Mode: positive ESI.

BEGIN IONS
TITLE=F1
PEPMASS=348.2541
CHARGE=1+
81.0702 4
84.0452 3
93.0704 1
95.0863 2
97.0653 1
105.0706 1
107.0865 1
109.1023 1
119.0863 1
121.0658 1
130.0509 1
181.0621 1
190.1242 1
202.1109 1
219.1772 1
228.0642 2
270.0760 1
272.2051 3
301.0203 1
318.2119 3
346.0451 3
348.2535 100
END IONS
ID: Ion formula C21H34NO3+; adduct and structure open. Elutes at 4.0 min.

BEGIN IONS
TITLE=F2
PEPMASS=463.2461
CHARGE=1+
79.0551 18 C6H7+
81.0701 30 C6H9+
91.0552 17 C7H7+
93.0699 25 C7H9+
95.0864 19 C7H11+
99.0805 25 C6H11O+
105.0710 18 C8H9+
111.0818 15
112.9997 36 C3H6KO2+
119.0854 33 C9H11+
121.0663 18
133.0663 17
133.1029 20
136.0619 22
138.0549 100
151.1135 16
165.1298 18
169.0262 34 C6H10KO3+
179.1458 15
259.2099 17
277.2160 40 C18H29O2+ (C6H11KO4 lost)
351.2529 58 C21H35O4+ (C3H5KO2 lost)
END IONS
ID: Ion formula probably C24H40KO6+. Another ion of the same compound would help confirm this. Confidence 0.63. Elutes at 4.0 min.

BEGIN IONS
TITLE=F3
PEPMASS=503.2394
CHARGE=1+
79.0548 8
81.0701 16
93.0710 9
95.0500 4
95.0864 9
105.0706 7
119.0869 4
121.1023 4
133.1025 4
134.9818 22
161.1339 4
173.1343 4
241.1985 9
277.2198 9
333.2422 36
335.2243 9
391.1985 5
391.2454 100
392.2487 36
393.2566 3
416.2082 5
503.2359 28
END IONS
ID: By mass alone: 105.0706 C8H9+, 95.0864 C7H11+, 93.0710 C7H9+, 81.0701 C6H9+, 79.0548 C6H7+. Elutes at 4.0 min.

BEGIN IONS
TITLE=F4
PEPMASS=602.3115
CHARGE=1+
81.0700 5 C6H9+
95.0856 5 C7H11+
116.0165 4 C4H6NOS+
170.0998 33 C9H16NS+
209.1538 4 C13H21O2+
231.0436 6
272.1185 25 C18H14N3+
273.1246 8
277.2157 9 C18H29O2+
309.1860 3
326.2139 5
334.2197 5 C20H32NOS+
335.2009 4 C15H31N2O4S+
352.2307 19
353.2370 4 C17H37O5S+
370.2412 6
409.2518 4
455.2574 100
456.2606 33
457.2574 7
527.2786 4
602.3098 4 C28H48N3O9S+ (precursor)
END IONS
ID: Ion formula probably C28H48N3O9S+. Another ion of the same compound would help confirm this. Confidence 0.74. Elutes at 4.0 min.

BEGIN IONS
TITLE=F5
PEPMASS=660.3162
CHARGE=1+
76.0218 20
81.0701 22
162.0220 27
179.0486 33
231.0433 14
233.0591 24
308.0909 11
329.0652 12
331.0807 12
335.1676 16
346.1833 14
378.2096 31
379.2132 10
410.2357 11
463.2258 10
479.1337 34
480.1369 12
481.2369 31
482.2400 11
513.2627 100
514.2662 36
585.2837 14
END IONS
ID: Mass differences fit C2H5NO2 to 585.2837. By mass alone: 81.0701 C6H9+. Elutes at 4.0 min.

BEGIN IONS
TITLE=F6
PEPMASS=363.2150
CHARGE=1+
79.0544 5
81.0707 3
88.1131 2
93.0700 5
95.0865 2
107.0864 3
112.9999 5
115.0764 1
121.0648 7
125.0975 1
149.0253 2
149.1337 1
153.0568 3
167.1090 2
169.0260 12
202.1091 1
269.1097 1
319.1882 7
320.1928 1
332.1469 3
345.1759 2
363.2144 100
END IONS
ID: Ion formula probably C21H31O5+. The call may need more than this one scan. Elutes at 4.0 min.

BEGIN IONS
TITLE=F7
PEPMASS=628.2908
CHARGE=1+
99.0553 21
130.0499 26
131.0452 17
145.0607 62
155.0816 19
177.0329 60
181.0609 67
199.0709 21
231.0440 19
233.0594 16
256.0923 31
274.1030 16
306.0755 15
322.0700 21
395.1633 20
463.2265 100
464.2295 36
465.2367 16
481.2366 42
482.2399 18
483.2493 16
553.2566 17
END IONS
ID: Mass differences fit C2H5NO2 to 553.2566. By mass alone: 130.0499 C5H8NO3+, 99.0553 C4H7N2O+. Elutes at 4.0 min.

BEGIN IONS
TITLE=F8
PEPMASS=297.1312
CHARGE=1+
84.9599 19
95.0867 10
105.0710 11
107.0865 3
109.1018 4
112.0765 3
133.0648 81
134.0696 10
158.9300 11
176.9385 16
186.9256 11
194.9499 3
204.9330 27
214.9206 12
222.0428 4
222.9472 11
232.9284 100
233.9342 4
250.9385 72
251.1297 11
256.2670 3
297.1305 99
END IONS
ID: Reads as inorganic or metal-containing ion. A better scan would help confirm this. Confidence 0.78. Elutes at 4.1 min.

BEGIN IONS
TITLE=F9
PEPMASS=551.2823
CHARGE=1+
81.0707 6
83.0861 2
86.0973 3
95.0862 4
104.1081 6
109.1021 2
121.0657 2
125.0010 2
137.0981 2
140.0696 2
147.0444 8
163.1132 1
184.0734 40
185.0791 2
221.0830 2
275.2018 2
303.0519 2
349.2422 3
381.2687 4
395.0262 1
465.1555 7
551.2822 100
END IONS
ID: By mass alone: 104.1081 C5H14NO+, 95.0862 C7H11+, 86.0973 C5H12N+, 83.0861 C6H11+, 81.0707 C6H9+. Elutes at 4.1 min.

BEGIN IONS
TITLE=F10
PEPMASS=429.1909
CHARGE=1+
81.0343 3
81.0707 5 C6H9+
93.0708 5 C7H9+
95.0499 2
95.0864 2
105.0701 9 C8H9+
107.0861 2
121.0661 8
121.1022 2
123.0820 5
133.0648 100 C9H9O+
133.1026 2
134.0682 11
136.0635 17
192.1409 3
198.1873 3
END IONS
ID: Ion formula probably C24H29O7+. A better scan would help confirm this. Confidence 0.81. Elutes at 4.1 min.

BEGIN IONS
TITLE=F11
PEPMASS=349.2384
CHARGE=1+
81.0701 35 C6H9+
90.9775 14
93.0700 24 C7H9+
95.0854 21 C7H11+
105.0701 24 C8H9+
107.0855 17 C8H11+
111.0442 19 C6H7O2+
119.0871 21
121.1010 17 C9H13+
131.0858 22 C10H11+
133.1012 32 C10H13+
135.1169 20 C10H15+
137.0598 100 C8H9O2+
147.1167 28 C11H15+
161.1348 15
163.1142 14
231.1747 19 C16H23O+ (C5H10O3 lost)
259.2059 21 C18H27O+ (C3H6O3 lost)
275.1998 47 C18H27O2+ (C3H6O2 lost)
276.2075 15 C18H28O2+•
277.1798 52 C17H25O3+ (C4H8O lost)
295.1894 20 C17H27O4+ (C4H6 lost)
END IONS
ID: Ion formula C21H33O4+; adduct and structure open. A better scan would help confirm this. Confidence 0.91. Elutes at 4.1 min.

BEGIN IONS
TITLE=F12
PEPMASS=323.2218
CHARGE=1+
81.0700 33 C6H9+
91.0552 15 C7H7+
93.0699 31 C7H9+
95.0856 33 C7H11+
105.0699 26 C8H9+
107.0858 26 C8H11+
119.0856 29 C9H11+
121.1027 21
131.0855 21 C10H11+ (C9H20O4 lost)
133.1012 33 C10H13+ (C9H18O4 lost)
135.0822 15
145.1012 31 C11H13+ (C8H18O4 lost)
147.1169 22 C11H15+ (C8H16O4 lost)
149.0983 21
159.1168 19 C12H15+ (C7H16O4 lost)
163.1121 16 C11H15O+ (C8H16O3 lost)
273.1849 37 C18H25O2+ (CH6O2 lost)
275.2001 100 C18H27O2+ (CH4O2 lost)
291.1948 17 C18H27O3+ (CH4O lost)
305.2104 21 C19H29O3+ (H2O lost)
307.2315 34
323.2204 16 C19H31O4+ (precursor)
END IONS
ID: C19H31O4+; most likely C19H30O4 as [M+H]+. No structure assigned. Confidence 0.74. Elutes at 4.1 min.

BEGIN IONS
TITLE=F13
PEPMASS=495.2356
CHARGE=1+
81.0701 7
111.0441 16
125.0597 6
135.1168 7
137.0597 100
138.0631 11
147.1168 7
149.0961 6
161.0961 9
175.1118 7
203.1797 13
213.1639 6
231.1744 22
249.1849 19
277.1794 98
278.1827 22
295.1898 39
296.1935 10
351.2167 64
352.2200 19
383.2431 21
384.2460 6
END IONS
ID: By mass alone: 147.1168 C11H15+, 135.1168 C10H15+, 81.0701 C6H9+. Elutes at 4.1 min.

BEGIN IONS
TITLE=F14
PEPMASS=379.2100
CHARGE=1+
79.0551 4 C6H7+
81.0700 13 C6H9+
93.0699 9 C7H9+
95.0864 3 C7H11+
105.0712 4
107.0854 6 C8H11+
113.0010 4
121.1026 5
131.0871 4
133.1026 4
135.1185 3
149.1325 10 C11H17+
159.1189 4
169.0264 10
195.1407 4
229.0787 4
265.1146 3
269.1745 17 C15H25O4+ (C4H7NaO2 lost)
283.1211 8
316.1949 3
360.2237 3
379.2097 100 C19H32NaO6+ (precursor)
END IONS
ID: Ion formula probably C19H32NaO6+. Another ion of the same compound would help confirm this. Confidence 0.72. Elutes at 4.1 min.

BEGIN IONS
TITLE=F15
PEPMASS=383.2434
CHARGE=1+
81.0701 27 C6H9+
93.0704 14 C7H9+
95.0862 14 C7H11+
107.0865 8 C8H11+
109.0659 8 C7H9O+
109.1023 17 C8H13+
111.0453 18 C6H7O2+
131.0868 7
133.1026 9
137.0598 100 C8H9O2+
159.1186 7
161.0985 16
193.1247 8
203.1811 9
231.1763 14
249.1898 17
254.1749 99
255.1779 32
277.1799 82 C17H25O3+ (C4H10O3 lost)
278.1866 20 C17H26O3+•
295.1901 39 C17H27O4+ (C4H8O2 lost)
349.2021 8 C20H29O5+ (CH6O lost)
END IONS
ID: C21H35O6+; most likely C21H34O6 as [M+H]+. No structure assigned. A better scan would help confirm this. Confidence 0.75. Elutes at 4.1 min.

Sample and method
Species: Zea mays
Acquired on: Q-Exactive
Preparation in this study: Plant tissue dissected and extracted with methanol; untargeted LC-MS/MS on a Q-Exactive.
Sample: material: corn plant tissue; treatment: untreated control; extract: methanol
Title: Corn-Bacillus Interaction V
